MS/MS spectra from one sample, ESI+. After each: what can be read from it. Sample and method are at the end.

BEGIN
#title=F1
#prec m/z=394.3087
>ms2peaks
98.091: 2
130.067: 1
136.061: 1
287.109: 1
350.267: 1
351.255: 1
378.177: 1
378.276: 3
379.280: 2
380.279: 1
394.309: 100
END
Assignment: Ion formula probably C27H40NO+. A better scan would help confirm this. Eluted at 722 s.

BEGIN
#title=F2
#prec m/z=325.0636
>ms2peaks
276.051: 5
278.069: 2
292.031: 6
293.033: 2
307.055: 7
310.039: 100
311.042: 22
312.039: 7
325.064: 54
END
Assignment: Candidate ion formulas, none certain: C17H13N2O3S+, score 0.33. Eluted at 724 s.

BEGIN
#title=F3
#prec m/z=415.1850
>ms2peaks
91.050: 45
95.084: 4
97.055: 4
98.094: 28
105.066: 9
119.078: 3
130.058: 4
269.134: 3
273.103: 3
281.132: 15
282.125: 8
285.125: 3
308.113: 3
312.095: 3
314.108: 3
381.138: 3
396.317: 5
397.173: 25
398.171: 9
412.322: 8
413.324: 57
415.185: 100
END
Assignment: Ion formula probably C22H27N2O6+. A better scan would help confirm this. Confidence 0.75. Eluted at 732 s.
Annotated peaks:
91.050 C2H7N2O2+
95.084 C7H11+
98.094 C6H12N+
105.066 C3H9N2O2+
282.125 C21H16N+ (CH11NO6 lost)
308.113 C15H18NO6+ (C7H9N lost)
397.173 C22H25N2O5+ (H2O lost)
415.185 C22H27N2O6+ (precursor)

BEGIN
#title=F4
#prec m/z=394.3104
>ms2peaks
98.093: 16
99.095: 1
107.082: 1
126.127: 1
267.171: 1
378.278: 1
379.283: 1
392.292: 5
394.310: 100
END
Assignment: Composition C27H40NO+; not identified further. Eluted at 747 s.

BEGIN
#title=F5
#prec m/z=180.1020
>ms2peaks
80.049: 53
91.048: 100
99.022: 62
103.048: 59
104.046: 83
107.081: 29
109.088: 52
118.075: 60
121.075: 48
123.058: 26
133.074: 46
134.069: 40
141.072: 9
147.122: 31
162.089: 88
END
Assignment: Ion C10H14NO2+, likely [M+H]+ of C10H13NO2; structure open. Some main peaks are unassigned, so the spectrum may be mixed. Eluted at 778 s.

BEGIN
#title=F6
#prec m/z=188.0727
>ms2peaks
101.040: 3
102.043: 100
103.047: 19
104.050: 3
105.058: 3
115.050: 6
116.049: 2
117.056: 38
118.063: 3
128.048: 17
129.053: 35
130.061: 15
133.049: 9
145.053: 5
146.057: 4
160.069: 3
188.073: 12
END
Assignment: Ion formula probably C11H10NO2+. A better scan would help confirm this. Some main peaks are unassigned, so the spectrum may be mixed. Eluted at 786 s.

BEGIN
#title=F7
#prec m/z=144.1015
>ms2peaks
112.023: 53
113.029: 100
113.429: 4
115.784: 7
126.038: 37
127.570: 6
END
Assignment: Composition C7H14NO2+; not identified further. Some main peaks are unassigned, so the spectrum may be mixed. Eluted at 799 s.

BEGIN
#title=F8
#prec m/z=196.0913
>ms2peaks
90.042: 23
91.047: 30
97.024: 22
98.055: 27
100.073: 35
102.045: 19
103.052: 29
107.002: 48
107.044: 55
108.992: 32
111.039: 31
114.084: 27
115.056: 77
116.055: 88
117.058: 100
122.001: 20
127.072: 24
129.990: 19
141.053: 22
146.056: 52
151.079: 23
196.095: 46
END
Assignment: Not annotated. Eluted at 805 s.

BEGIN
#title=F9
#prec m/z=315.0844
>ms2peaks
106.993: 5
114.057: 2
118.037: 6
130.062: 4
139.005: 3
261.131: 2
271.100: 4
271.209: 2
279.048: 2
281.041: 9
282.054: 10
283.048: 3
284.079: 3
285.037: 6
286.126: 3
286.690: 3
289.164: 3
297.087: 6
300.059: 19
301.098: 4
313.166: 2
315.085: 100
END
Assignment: Ion formula probably C17H15O6+. A better scan would help confirm this. Eluted at 810 s.

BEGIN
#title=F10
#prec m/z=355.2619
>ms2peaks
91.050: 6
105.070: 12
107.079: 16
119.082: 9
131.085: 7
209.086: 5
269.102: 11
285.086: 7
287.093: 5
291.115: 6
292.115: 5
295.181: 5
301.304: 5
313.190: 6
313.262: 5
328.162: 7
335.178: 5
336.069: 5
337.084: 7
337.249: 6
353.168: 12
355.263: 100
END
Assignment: Ion formula probably C24H35O2+. Another ion of the same compound would help confirm this. Eluted at 813 s.

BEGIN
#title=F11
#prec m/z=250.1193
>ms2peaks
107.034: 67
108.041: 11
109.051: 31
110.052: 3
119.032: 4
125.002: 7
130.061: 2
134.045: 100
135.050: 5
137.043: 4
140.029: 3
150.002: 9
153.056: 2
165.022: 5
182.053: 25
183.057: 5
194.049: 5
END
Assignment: Candidate ion formulas, none certain: C12H16N3O3+, score 0.57. Eluted at 817 s.

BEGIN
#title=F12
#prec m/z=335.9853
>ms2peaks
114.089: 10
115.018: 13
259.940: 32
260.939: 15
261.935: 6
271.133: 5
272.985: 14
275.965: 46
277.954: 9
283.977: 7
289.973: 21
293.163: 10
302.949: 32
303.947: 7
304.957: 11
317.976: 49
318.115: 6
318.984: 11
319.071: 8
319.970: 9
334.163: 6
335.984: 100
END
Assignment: Ion formula probably C14H11BrNO4+. A better scan would help confirm this. Confidence 0.80. Eluted at 818 s.
Annotated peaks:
275.965 C12H7BrNO2+ (C2H4O2 lost)
317.976 C14H9BrNO3+ (H2O lost)
335.984 C14H11BrNO4+ (precursor)

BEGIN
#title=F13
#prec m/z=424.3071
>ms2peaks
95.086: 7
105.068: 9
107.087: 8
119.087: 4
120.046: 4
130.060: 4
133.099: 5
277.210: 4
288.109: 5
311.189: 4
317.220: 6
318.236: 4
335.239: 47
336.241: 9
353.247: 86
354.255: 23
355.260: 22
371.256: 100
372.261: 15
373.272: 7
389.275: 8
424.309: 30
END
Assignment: Ion C24H42NO5+, likely [M+NH4]+ of C24H38O5; structure open. Likely class: Steroids and steroid derivatives. Confidence 0.92. Eluted at 820 s.
Annotated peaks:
95.086 C7H11+
105.068 C8H9+
133.099 C10H13+
335.239 C24H31O+ (H11NO4 lost)
353.247 C24H33O2+ (H9NO3 lost)
371.256 C24H35O3+ (2 H2O + NH3 lost)
424.309 C24H42NO5+ (precursor)
Chance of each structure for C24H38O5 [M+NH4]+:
7-Ketodeoxycholic acid, CC(CCC(=O)O)C1CCC2C3C(=O)CC4CC(O)CCC4(C)C3CC(O)C12C (30%)
CC(CCC(=O)O)C1CCC2C3C(O)CC4CC(O)CCC4(C)C3C(=O)CC12C (4%)
none of these (66%)

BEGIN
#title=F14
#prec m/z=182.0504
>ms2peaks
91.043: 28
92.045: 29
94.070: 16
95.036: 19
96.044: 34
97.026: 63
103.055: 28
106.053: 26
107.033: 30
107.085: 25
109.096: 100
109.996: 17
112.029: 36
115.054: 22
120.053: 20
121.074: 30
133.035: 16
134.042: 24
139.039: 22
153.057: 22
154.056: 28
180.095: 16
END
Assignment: Ion formula probably C6H8N5S+. A better scan would help confirm this. Some main peaks are unassigned, so the spectrum may be mixed. Eluted at 823 s.

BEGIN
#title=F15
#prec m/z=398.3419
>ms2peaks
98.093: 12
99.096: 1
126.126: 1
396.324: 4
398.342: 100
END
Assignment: Composition C27H44NO+; not identified further. A better scan would help confirm this. Eluted at 828 s.

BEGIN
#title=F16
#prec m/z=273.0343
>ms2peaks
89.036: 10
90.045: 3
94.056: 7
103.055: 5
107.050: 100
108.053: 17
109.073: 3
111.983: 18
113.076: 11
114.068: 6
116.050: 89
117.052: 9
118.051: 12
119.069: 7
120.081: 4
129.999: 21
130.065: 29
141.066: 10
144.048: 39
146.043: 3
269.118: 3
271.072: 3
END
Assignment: Ion formula probably C13H9N2O3S+. Eluted at 833 s.

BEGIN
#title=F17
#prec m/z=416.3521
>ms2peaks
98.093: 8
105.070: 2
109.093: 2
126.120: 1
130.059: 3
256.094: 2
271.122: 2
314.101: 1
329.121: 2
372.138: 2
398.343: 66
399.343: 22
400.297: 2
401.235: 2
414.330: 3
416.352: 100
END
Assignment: Ion C27H46NO2+, likely [M+H]+ of C27H45NO2; structure open. Confidence 0.74. Eluted at 838 s.
Annotated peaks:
398.343 C27H44NO+ (H2O lost)
416.352 C27H46NO2+ (precursor)
Chance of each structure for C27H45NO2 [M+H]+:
Teinemine, CC1CCC(C(C)C2C(O)CC3C4CC=C5CC(O)CCC5(C)C4CCC32C)NC1 (36%)
Stenophylline B, CC1CCC(C(C)(O)C2CCC3C4CC=C5CC(O)CCC5(C)C4CCC32C)NC1 (14%)
CC1CCC2N(C1)CC1C3CC4C(CCC5CC(O)CCC54C)C3CCC1C2(C)O (4%)
none of these (46%)

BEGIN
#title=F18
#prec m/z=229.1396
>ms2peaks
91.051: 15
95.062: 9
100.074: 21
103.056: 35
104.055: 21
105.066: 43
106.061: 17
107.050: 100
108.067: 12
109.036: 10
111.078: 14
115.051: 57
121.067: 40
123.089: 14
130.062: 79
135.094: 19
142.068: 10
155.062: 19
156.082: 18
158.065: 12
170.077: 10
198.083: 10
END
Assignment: Small ions: 95.062 C5H7N2+. Eluted at 842 s.

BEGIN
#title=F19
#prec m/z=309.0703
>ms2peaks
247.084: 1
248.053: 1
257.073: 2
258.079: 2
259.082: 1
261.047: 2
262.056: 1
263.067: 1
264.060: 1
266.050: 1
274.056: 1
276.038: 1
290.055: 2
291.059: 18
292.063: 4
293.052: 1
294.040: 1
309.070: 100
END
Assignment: Mass differences fit H2O to 291.059. Candidate ion formulas, none certain: C13H13N2O7+, score 0.57; C17H13N2O2S+, score 0.38. The first would be C13H12N2O7 as [M+H]+. Under C13H13N2O7+: main product ions: 291.059 C13H11N2O6+, 263.067 C12H11N2O5+, 261.047 C12H9N2O5+. Eluted at 843 s.

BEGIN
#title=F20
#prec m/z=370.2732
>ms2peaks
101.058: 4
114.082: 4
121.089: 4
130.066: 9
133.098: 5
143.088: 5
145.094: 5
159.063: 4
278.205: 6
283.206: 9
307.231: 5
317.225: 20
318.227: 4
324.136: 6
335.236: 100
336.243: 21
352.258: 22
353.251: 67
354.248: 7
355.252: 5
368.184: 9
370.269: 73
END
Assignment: Ion formula probably C24H36NO2+. Confidence 0.83. Eluted at 855 s.
Annotated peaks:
101.058 C5H9O2+
130.066 C9H8N+
283.206 C20H27O+ (C4H9NO lost)
317.225 C24H29+ (2 H2O + NH3 lost)
335.236 C24H31O+ (H2O + NH3 lost)
352.258 C24H34NO+ (H2O lost)
370.269 C24H36NO2+ (precursor)

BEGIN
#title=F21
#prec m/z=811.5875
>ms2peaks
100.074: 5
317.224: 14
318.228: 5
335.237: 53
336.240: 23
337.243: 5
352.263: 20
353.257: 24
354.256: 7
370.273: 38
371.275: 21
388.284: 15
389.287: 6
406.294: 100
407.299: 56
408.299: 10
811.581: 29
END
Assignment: Ion formula probably C48H79N2O8+. Confidence 0.76. Eluted at 857 s.
Annotated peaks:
100.074 C5H10NO+
352.263 C24H34NO+
353.257 C23H33N2O+
370.273 C24H36NO2+
388.284 C24H38NO3+
406.294 C24H40NO4+
407.299 C21H43O7+
811.581 C48H79N2O8+ (precursor)

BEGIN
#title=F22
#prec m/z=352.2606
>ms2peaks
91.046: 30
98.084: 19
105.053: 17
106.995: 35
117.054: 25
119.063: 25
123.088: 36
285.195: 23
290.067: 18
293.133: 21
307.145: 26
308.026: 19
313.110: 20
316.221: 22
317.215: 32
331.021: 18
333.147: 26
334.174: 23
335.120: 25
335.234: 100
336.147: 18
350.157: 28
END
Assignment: Mass differences fit NH3 to 335.234. Small ions: 105.053 C4H9O3+. Eluted at 861 s.

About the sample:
Sample origin: Bacteria (unidentified marine isolate)
Acquired on: micrOTOF-Q II
Sample: insecticidal activity class: C; method: C18 reverse phase, ESI positive, micrOTOF-Q II; material: bacterial culture extract; extract: ethyl acetate; medium: A1 liquid medium
Study: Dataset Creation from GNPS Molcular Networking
Tags: Marine, Bacteria
Accession: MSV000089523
